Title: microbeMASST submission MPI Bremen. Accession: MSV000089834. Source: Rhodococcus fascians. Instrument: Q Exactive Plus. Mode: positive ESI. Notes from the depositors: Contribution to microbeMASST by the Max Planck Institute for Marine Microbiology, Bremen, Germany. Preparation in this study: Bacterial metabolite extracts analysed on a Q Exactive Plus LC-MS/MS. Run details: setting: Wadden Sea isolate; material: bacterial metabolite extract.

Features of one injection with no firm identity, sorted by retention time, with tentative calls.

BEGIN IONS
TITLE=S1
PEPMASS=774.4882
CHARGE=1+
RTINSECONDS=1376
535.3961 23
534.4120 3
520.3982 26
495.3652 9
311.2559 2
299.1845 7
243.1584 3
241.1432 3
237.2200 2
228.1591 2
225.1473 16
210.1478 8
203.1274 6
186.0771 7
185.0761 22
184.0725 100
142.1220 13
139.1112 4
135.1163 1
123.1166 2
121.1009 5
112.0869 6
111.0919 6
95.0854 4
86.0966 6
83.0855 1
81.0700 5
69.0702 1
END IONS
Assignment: Tentative composition C40H73NO11P+.
Annotated peaks: m/z 81.0700 C6H9+; m/z 86.0966 C5H12N+; m/z 121.1009 C9H13+; m/z 139.1112 C9H15O+; m/z 142.1220 C8H16NO+; m/z 184.0725 C5H15NO4P+; m/z 203.1274 C10H19O4+; m/z 210.1478 C12H20NO2+; m/z 225.1473 C13H21O3+; m/z 299.1845 C16H27O5+; m/z 495.3652 C29H51O6+; m/z 520.3982 C31H54NO5+

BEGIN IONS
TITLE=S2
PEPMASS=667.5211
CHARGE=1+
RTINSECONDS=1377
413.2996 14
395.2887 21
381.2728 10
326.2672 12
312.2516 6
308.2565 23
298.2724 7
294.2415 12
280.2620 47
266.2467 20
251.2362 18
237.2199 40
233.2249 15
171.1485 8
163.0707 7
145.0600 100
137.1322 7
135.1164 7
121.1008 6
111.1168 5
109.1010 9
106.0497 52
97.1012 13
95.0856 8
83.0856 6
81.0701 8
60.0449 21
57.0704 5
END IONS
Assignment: Likely formula C38H70N2O7 ([M+H]+, ion C38H71N2O7+).
Ranked candidates for C38H70N2O7 [M+H]+: CCCCCCC=CCCCCCCCC(=O)OC(CCCCCCCC)CCCCCCCC(=O)NCC(=O)NC(CO)C(=O)O, p=0.11; CC(C)CCCCCCCCC=CCCC(=O)OC(CCCCCCCCCCCC(C)C)CC(=O)NCC(=O)NC(CO)C(=O)O (in silico), p=0.03; none of these, p=0.86
Annotated peaks: m/z 57.0704 C4H9+; m/z 60.0449 C2H6NO+; m/z 81.0701 C6H9+; m/z 83.0856 C6H11+; m/z 95.0856 C7H11+; m/z 97.1012 C7H13+; m/z 106.0497 C3H8NO3+; m/z 109.1010 C8H13+; m/z 111.1168 C8H15+; m/z 121.1008 C9H13+; m/z 135.1164 C10H15+; m/z 137.1322 C10H17+; m/z 145.0600 C5H9N2O3+; m/z 163.0707 C5H11N2O4+; m/z 171.1485 C9H19N2O+; m/z 237.2199 C16H29O+; m/z 251.2362 C17H31O+; m/z 266.2467 C17H32NO+; m/z 280.2620 C18H34NO+; m/z 294.2415 C18H32NO2+; m/z 298.2724 C18H36NO2+; m/z 312.2516 C18H34NO3+; m/z 326.2672 C19H36NO3+; m/z 381.2728 C21H37N2O4+; m/z 395.2887 C22H39N2O4+; m/z 413.2996 C22H41N2O5+

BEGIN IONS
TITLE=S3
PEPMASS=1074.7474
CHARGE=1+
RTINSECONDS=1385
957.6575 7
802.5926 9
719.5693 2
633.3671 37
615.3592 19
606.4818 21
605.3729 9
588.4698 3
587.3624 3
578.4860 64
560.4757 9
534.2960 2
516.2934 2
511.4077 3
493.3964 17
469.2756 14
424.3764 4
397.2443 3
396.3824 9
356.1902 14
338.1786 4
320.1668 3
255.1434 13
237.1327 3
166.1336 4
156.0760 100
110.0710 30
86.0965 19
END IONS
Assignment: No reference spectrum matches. No confident formula. By mass alone: 156.0760 C6H10N3O2+, 110.0710 C5H8N3+, 86.0965 C5H12N+.

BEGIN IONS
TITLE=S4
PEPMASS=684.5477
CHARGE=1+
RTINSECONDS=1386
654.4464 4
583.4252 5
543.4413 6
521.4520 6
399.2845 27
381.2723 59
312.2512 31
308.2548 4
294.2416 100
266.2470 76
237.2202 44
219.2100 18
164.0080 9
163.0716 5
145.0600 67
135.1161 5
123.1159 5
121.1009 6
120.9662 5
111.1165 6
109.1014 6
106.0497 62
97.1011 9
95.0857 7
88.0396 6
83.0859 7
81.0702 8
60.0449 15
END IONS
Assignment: [M+NH4]+ of C38H70N2O7; a weak lead is CCCCCCCCC=CCCCCCCCC(=O)OC(CCCCCCC)CCCCCCC(=O)NCC(=O)NC(CO)C(=O)O or something close to it. Class: Carboxylic acids and derivatives.
Annotated peaks: m/z 60.0449 C2H6NO+; m/z 81.0702 C6H9+; m/z 83.0859 C6H11+; m/z 88.0396 C3H6NO2+; m/z 95.0857 C7H11+; m/z 97.1011 C7H13+; m/z 106.0497 C3H8NO3+; m/z 109.1014 C8H13+; m/z 111.1165 C8H15+; m/z 121.1009 C9H13+; m/z 135.1161 C10H15+; m/z 145.0600 C5H9N2O3+; m/z 163.0716 C5H11N2O4+; m/z 219.2100 C16H27+; m/z 237.2202 C16H29O+; m/z 266.2470 C17H32NO+; m/z 294.2416 C18H32NO2+; m/z 308.2548 C14H34N3O4+; m/z 399.2845 C21H39N2O5+; m/z 521.4520 C28H61N2O6+ (loss of C10H13NO); m/z 543.4413 C35H59O4+ (loss of C3H15N3O3)

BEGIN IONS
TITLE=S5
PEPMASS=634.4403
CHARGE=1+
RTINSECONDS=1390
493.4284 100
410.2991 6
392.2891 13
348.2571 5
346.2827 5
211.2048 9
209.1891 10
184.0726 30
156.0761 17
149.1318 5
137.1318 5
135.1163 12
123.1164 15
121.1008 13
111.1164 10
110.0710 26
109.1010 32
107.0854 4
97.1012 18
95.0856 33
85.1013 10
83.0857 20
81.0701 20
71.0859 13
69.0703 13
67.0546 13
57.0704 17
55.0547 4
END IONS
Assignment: Ion formula C33H65NO8P+; adduct and structure open. Class: Glycerophospholipids.
Annotated peaks: m/z 55.0547 C4H7+; m/z 57.0704 C4H9+; m/z 67.0546 C5H7+; m/z 69.0703 C5H9+; m/z 71.0859 C5H11+; m/z 81.0701 C6H9+; m/z 83.0857 C6H11+; m/z 85.1013 C6H13+; m/z 95.0856 C7H11+; m/z 97.1012 C7H13+; m/z 107.0854 C8H11+; m/z 109.1010 C8H13+; m/z 111.1164 C8H15+; m/z 121.1008 C9H13+; m/z 135.1163 C10H15+; m/z 137.1318 C10H17+; m/z 149.1318 C11H17+; m/z 184.0726 C5H15NO4P+; m/z 209.1891 C14H25O+; m/z 211.2048 C14H27O+

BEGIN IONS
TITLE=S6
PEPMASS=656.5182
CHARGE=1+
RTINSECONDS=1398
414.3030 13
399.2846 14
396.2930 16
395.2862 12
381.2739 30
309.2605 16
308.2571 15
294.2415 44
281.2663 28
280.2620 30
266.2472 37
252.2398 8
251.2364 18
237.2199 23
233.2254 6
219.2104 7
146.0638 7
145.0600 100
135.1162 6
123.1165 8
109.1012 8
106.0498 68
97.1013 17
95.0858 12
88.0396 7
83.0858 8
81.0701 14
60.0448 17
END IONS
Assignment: Likely formula C36H66N2O7 ([M+NH4]+, ion C36H70N3O7+). Class: Carboxylic acids and derivatives.
Ranked candidates for C36H66N2O7 [M+NH4]+: CC(C)CCCCCCCC=CCCC(=O)OC(CCCCCCCCCCC(C)C)CC(=O)NCC(=O)NC(CO)C(=O)O, p=0.08; CCCCCC=CCCCCCCCC(=O)OC(CCCCCCCC)CCCCCCC(=O)NCC(=O)NC(CO)C(=O)O, p=0.05; CCCCCC=CCCCCCCCC(=O)OC(CCCCCCC)CCCCCCCC(=O)NCC(=O)NC(CO)C(=O)O (in silico), p=0.03; none of these, p=0.84
Annotated peaks: m/z 60.0448 C2H6NO+; m/z 81.0701 C6H9+; m/z 83.0858 C6H11+; m/z 88.0396 C3H6NO2+; m/z 95.0858 C7H11+; m/z 97.1013 C7H13+; m/z 106.0498 C3H8NO3+; m/z 109.1012 C8H13+; m/z 135.1162 C10H15+; m/z 145.0600 C5H9N2O3+; m/z 219.2104 C16H27+; m/z 233.2254 C17H29+; m/z 251.2364 C17H31O+; m/z 266.2472 C17H32NO+; m/z 280.2620 C18H34NO+; m/z 294.2415 C18H32NO2+; m/z 308.2571 C19H34NO2+; m/z 381.2739 C21H37N2O4+; m/z 399.2846 C21H39N2O5+

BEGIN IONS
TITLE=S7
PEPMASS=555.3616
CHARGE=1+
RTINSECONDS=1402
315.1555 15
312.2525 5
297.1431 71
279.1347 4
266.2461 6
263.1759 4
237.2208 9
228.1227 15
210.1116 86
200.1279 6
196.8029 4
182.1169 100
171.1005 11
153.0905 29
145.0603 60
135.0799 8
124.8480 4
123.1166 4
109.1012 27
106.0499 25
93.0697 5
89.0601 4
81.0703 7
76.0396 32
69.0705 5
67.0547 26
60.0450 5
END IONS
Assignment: Likely formula C29H50N2O8 ([M+H]+, ion C29H51N2O8+).
Annotated peaks: m/z 60.0450 C2H6NO+; m/z 67.0547 C5H7+; m/z 69.0705 C5H9+; m/z 76.0396 C2H6NO2+; m/z 81.0703 C6H9+; m/z 93.0697 C7H9+; m/z 106.0499 C3H8NO3+; m/z 109.1012 C8H13+; m/z 135.0799 C9H11O+; m/z 145.0603 C5H9N2O3+; m/z 153.0905 C9H13O2+; m/z 171.1005 C9H15O3+; m/z 182.1169 C10H16NO2+; m/z 200.1279 C10H18NO3+; m/z 210.1116 C11H16NO3+; m/z 228.1227 C11H18NO4+; m/z 237.2208 C16H29O+; m/z 279.1347 C14H19N2O4+; m/z 297.1431 C14H21N2O5+; m/z 312.2525 C18H34NO3+; m/z 315.1555 C14H23N2O6+

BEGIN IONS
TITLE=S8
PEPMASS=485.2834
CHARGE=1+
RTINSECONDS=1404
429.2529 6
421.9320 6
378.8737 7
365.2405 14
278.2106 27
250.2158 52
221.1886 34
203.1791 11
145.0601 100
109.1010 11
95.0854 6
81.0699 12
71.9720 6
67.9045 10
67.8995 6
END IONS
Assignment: Tentative composition C24H41N2O8+.
Ranked candidates for C24H40N2O8 [M+H]+: Farneside B, CC(C)=CCCC(C)(O)C(O)CCC(C)=CCOCC1OC(N2CCC(=O)NC2=O)C(O)C1O, p=0.34; none of these, p=0.66
Annotated peaks: m/z 81.0699 C6H9+; m/z 95.0854 C7H11+; m/z 109.1010 C8H13+; m/z 145.0601 C5H9N2O3+; m/z 203.1791 C15H23+; m/z 250.2158 C16H28NO+; m/z 278.2106 C17H28NO2+

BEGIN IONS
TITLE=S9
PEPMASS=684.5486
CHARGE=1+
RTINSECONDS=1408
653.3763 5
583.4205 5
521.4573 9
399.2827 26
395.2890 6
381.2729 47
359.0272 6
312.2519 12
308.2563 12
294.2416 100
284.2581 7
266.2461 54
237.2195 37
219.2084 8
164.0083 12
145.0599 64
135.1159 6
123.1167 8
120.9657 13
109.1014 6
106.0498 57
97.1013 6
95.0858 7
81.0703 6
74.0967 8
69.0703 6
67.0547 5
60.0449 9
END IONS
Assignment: [M+NH4]+ of C38H70N2O7; a weak lead is CCCCCCCCC=CCCCCCCCC(=O)OC(CCCCCCC)CCCCCCC(=O)NCC(=O)NC(CO)C(=O)O or something close to it.
Annotated peaks: m/z 60.0449 C2H6NO+; m/z 67.0547 C5H7+; m/z 69.0703 C5H9+; m/z 74.0967 C4H12N+; m/z 81.0703 C6H9+; m/z 95.0858 C7H11+; m/z 97.1013 C7H13+; m/z 106.0498 C3H8NO3+; m/z 109.1014 C8H13+; m/z 135.1159 C10H15+; m/z 145.0599 C5H9N2O3+; m/z 284.2581 C17H34NO2+; m/z 294.2416 C18H32NO2+; m/z 312.2519 C18H34NO3+; m/z 381.2729 C21H37N2O4+; m/z 395.2890 C22H39N2O4+; m/z 521.4573 C33H61O4+ (loss of C5H13N3O3)

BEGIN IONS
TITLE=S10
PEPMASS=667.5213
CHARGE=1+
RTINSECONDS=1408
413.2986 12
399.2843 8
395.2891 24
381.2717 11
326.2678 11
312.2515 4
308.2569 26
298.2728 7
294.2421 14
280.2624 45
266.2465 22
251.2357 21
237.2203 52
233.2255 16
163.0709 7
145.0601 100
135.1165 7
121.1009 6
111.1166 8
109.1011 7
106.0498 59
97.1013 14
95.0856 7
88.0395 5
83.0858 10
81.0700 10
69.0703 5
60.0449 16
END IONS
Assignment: Likely formula C38H70N2O7 ([M+H]+, ion C38H71N2O7+). Class: Carboxylic acids and derivatives.
Ranked candidates for C38H70N2O7 [M+H]+: CCCCCCC=CCCCCCCCC(=O)OC(CCCCCCCC)CCCCCCCC(=O)NCC(=O)NC(CO)C(=O)O, p=0.11; CC(C)CCCCCCCCC=CCCC(=O)OC(CCCCCCCCCCCC(C)C)CC(=O)NCC(=O)NC(CO)C(=O)O (in silico), p=0.03; none of these, p=0.86
Annotated peaks: m/z 60.0449 C2H6NO+; m/z 69.0703 C5H9+; m/z 81.0700 C6H9+; m/z 83.0858 C6H11+; m/z 88.0395 C3H6NO2+; m/z 95.0856 C7H11+; m/z 97.1013 C7H13+; m/z 106.0498 C3H8NO3+; m/z 109.1011 C8H13+; m/z 111.1166 C8H15+; m/z 121.1009 C9H13+; m/z 135.1165 C10H15+; m/z 145.0601 C5H9N2O3+; m/z 163.0709 C5H11N2O4+; m/z 233.2255 C17H29+; m/z 237.2203 C16H29O+; m/z 251.2357 C17H31O+; m/z 266.2465 C17H32NO+; m/z 280.2624 C18H34NO+; m/z 294.2421 C18H32NO2+; m/z 298.2728 C18H36NO2+; m/z 308.2569 C19H34NO2+; m/z 312.2515 C18H34NO3+; m/z 326.2678 C19H36NO3+; m/z 395.2891 C22H39N2O4+; m/z 399.2843 C21H39N2O5+; m/z 413.2986 C22H41N2O5+

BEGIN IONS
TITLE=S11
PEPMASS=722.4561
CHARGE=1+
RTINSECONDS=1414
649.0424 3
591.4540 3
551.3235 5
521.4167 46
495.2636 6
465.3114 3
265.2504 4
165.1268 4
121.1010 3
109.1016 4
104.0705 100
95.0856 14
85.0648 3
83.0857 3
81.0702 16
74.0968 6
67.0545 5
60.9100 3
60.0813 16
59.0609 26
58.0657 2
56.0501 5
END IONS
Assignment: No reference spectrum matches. No confident formula. By mass alone: 104.0705 C4H10NO2+, 95.0856 C7H11+, 81.0702 C6H9+, 74.0968 C4H12N+, 67.0545 C5H7+, 60.0813 C3H10N+, 59.0609 C2H7N2+.

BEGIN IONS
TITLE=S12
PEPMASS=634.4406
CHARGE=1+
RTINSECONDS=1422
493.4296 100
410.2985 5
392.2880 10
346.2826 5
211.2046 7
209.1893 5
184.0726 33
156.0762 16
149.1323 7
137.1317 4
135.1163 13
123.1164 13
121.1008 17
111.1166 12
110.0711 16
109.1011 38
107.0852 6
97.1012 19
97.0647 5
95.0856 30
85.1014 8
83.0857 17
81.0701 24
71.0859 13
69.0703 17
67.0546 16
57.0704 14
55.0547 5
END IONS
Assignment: Ion formula C33H65NO8P+; adduct and structure open.
Annotated peaks: m/z 55.0547 C4H7+; m/z 57.0704 C4H9+; m/z 67.0546 C5H7+; m/z 69.0703 C5H9+; m/z 71.0859 C5H11+; m/z 81.0701 C6H9+; m/z 83.0857 C6H11+; m/z 85.1014 C6H13+; m/z 95.0856 C7H11+; m/z 97.0647 C6H9O+; m/z 97.1012 C7H13+; m/z 107.0852 C8H11+; m/z 109.1011 C8H13+; m/z 111.1166 C8H15+; m/z 121.1008 C9H13+; m/z 135.1163 C10H15+; m/z 137.1317 C10H17+; m/z 149.1323 C11H17+; m/z 184.0726 C5H15NO4P+; m/z 209.1893 C14H25O+; m/z 211.2046 C14H27O+

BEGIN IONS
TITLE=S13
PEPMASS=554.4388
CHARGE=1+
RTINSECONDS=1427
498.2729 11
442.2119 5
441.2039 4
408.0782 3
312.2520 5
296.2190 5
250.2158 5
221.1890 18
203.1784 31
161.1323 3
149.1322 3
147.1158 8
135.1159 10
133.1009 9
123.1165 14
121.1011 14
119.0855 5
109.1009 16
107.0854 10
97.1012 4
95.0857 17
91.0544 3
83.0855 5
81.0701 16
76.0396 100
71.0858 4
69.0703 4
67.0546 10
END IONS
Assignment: Tentative composition C32H60NO6+.
Annotated peaks: m/z 67.0546 C5H7+; m/z 69.0703 C5H9+; m/z 81.0701 C6H9+; m/z 83.0855 C6H11+; m/z 95.0857 C7H11+; m/z 107.0854 C8H11+; m/z 109.1009 C8H13+; m/z 119.0855 C9H11+; m/z 121.1011 C9H13+; m/z 133.1009 C10H13+; m/z 135.1159 C10H15+; m/z 147.1158 C11H15+; m/z 203.1784 C15H23+; m/z 221.1890 C15H25O+; m/z 250.2158 C16H28NO+; m/z 312.2520 C18H34NO3+

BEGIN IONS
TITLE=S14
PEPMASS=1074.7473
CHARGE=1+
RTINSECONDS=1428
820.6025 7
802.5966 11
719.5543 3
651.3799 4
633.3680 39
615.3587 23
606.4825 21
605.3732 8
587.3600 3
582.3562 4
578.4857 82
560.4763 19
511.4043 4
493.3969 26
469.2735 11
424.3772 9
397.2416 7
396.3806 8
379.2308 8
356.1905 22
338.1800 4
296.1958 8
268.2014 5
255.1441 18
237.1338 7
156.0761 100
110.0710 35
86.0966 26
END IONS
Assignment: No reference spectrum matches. No confident formula. By mass alone: 156.0761 C6H10N3O2+, 110.0710 C5H8N3+, 86.0966 C5H12N+.

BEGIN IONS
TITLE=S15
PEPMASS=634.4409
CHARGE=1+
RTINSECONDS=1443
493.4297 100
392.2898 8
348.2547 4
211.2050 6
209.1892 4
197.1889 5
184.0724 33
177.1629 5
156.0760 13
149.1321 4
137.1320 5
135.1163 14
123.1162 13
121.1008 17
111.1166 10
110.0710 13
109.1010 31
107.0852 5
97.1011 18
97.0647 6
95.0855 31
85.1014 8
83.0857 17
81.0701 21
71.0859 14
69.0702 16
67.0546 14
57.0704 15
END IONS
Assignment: Ion formula C33H65NO8P+; adduct and structure open. Class: Glycerophospholipids.
Annotated peaks: m/z 57.0704 C4H9+; m/z 67.0546 C5H7+; m/z 69.0702 C5H9+; m/z 71.0859 C5H11+; m/z 81.0701 C6H9+; m/z 83.0857 C6H11+; m/z 85.1014 C6H13+; m/z 95.0855 C7H11+; m/z 97.0647 C6H9O+; m/z 97.1011 C7H13+; m/z 107.0852 C8H11+; m/z 109.1010 C8H13+; m/z 111.1166 C8H15+; m/z 121.1008 C9H13+; m/z 135.1163 C10H15+; m/z 137.1320 C10H17+; m/z 149.1321 C11H17+; m/z 177.1629 C13H21+; m/z 184.0724 C5H15NO4P+; m/z 197.1889 C13H25O+; m/z 211.2050 C14H27O+

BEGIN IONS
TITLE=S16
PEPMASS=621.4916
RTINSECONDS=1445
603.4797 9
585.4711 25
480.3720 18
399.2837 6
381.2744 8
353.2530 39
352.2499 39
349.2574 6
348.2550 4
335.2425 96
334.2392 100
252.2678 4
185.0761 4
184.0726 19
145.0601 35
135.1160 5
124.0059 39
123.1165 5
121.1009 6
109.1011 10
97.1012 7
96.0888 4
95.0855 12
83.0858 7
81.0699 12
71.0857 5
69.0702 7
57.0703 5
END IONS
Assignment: Tentative composition C34H70NO6S+. The selected precursor is its M+1 isotope peak.

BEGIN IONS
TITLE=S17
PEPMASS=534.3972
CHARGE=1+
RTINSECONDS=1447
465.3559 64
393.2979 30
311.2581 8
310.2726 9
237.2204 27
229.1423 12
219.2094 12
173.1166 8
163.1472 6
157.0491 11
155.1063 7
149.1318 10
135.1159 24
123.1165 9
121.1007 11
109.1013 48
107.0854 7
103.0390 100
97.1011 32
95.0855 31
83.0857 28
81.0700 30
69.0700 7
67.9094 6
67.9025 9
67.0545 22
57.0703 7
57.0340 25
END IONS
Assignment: Tentative composition C28H56NO8+.
Annotated peaks: m/z 57.0340 C3H5O+; m/z 57.0703 C4H9+; m/z 67.0545 C5H7+; m/z 69.0700 C5H9+; m/z 81.0700 C6H9+; m/z 83.0857 C6H11+; m/z 95.0855 C7H11+; m/z 97.1011 C7H13+; m/z 103.0390 C4H7O3+; m/z 107.0854 C8H11+; m/z 109.1013 C8H13+; m/z 121.1007 C9H13+; m/z 135.1159 C10H15+; m/z 149.1318 C11H17+; m/z 155.1063 C9H15O2+; m/z 157.0491 C7H9O4+; m/z 163.1472 C12H19+; m/z 173.1166 C9H17O3+; m/z 219.2094 C16H27+; m/z 229.1423 C12H21O4+; m/z 237.2204 C16H29O+; m/z 310.2726 C19H36NO2+; m/z 311.2581 C19H35O3+

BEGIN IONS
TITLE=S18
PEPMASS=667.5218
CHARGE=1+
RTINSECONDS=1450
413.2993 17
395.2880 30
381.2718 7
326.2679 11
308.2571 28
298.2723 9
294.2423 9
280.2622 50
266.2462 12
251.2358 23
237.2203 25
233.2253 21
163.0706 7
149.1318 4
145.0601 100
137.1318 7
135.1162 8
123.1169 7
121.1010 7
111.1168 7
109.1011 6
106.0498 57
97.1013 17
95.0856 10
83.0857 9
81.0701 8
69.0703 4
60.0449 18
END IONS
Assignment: Likely formula C38H70N2O7 ([M+H]+, ion C38H71N2O7+). Class: Carboxylic acids and derivatives.
Ranked candidates for C38H70N2O7 [M+H]+: CCCCCCC=CCCCCCCCC(=O)OC(CCCCCCCC)CCCCCCCC(=O)NCC(=O)NC(CO)C(=O)O, p=0.11; CC(C)CCCCCCCCC=CCCC(=O)OC(CCCCCCCCCCCC(C)C)CC(=O)NCC(=O)NC(CO)C(=O)O (in silico), p=0.03; none of these, p=0.86
Annotated peaks: m/z 60.0449 C2H6NO+; m/z 81.0701 C6H9+; m/z 83.0857 C6H11+; m/z 95.0856 C7H11+; m/z 97.1013 C7H13+; m/z 106.0498 C3H8NO3+; m/z 109.1011 C8H13+; m/z 111.1168 C8H15+; m/z 121.1010 C9H13+; m/z 135.1162 C10H15+; m/z 137.1318 C10H17+; m/z 145.0601 C5H9N2O3+; m/z 149.1318 C11H17+; m/z 163.0706 C5H11N2O4+; m/z 233.2253 C17H29+; m/z 237.2203 C16H29O+; m/z 251.2358 C17H31O+; m/z 280.2622 C18H34NO+; m/z 294.2423 C18H32NO2+; m/z 298.2723 C18H36NO2+; m/z 308.2571 C19H34NO2+; m/z 326.2679 C19H36NO3+; m/z 413.2993 C22H41N2O5+

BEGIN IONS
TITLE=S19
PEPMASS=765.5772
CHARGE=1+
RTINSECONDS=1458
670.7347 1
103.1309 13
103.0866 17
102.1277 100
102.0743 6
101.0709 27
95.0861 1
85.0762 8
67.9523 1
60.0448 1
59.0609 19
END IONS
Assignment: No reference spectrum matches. No confident formula. By mass alone: 103.0866 C4H11N2O+, 102.1277 C6H16N+, 101.0709 C4H9N2O+, 85.0762 C4H9N2+, 59.0609 C2H7N2+.
